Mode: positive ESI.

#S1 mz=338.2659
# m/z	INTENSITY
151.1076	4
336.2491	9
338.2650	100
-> Ion formula C18H37NNaO3+; adduct and structure open. This ion alone may not settle the call. Retention time: 5.8 min.

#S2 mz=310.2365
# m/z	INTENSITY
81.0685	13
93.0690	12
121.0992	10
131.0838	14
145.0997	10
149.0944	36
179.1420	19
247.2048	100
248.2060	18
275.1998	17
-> Best ion formula, uncertain: C18H32NO3+. This scan alone may not settle the call. Retention time: 6.1 min.
Assigned peaks: 275.1998: C18H27O2+ (loss of H2O + NH3) | 247.2048: C17H27O+ (loss of CH5NO2) | 179.1420: C12H19O+ | 93.0690: C7H9+

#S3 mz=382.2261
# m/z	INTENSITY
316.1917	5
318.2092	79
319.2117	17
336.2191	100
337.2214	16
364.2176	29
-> Losses from the precursor: CH2O2 to 336.2191, CH2O2 + H2O to 318.2092. Ranked ion formulas (unconfirmed): C17H36NO6S+ 0.80. If right, neutral C17H35NO6S, [M+H]+. Under C17H36NO6S+: main product ions: 336.2191 C16H34NO4S+, 318.2092 C16H32NO3S+. Retention time: 6.4 min.

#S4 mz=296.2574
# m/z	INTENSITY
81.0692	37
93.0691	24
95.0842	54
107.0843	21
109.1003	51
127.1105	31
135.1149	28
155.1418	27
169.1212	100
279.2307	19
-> Best ion formula, uncertain: C18H34NO2+. This scan alone may not settle the call. Retention time: 6.6 min.
Assigned peaks: 279.2307: C18H31O2+ (loss of NH3) | 169.1212: C10H17O2+ | 109.1003: C8H13+ | 93.0691: C7H9+ | 81.0692: C6H9+

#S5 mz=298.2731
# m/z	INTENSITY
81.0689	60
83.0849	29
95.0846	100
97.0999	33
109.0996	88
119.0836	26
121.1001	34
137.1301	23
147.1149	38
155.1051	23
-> Best ion formula, uncertain: C18H36NO2+. This ion alone may not settle the call. Retention time: 6.9 min.
Assigned peaks: 121.1001: C9H13+ | 95.0846: C7H11+ | 83.0849: C6H11+ | 81.0689: C6H9+

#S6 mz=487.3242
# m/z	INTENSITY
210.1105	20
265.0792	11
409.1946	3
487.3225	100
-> Ion formula C24H48NaO8+; adduct and structure open. This ion alone may not settle the call. Retention time: 7.1 min.

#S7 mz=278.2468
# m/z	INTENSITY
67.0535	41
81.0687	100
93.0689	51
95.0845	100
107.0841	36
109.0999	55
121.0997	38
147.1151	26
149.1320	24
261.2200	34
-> Best ion formula, uncertain: C18H32NO+. This scan alone may not settle the call. Retention time: 7.2 min.

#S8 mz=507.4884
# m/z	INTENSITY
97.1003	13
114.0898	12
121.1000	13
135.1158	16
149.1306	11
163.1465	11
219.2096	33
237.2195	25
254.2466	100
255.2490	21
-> Tentatively the lipid FA 16:1 amide (C16H31NO, [2M+H]+). This ion alone may not settle the call. Retention time: 7.3 min.
Assigned peaks: 254.2466: C16H32NO+ | 219.2096: C16H27+ | 135.1158: C10H15+ | 121.1000: C9H13+ | 97.1003: C7H13+

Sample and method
Source given for the study: Marine Sediment
Acquired on: impact
Study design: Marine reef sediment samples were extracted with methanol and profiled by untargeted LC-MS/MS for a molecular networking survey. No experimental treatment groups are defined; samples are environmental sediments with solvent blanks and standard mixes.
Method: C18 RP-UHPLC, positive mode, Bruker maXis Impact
Extract: 50% methanol
Material: marine reef sediment
Dataset: SEED Sediment Samples Dec 2018
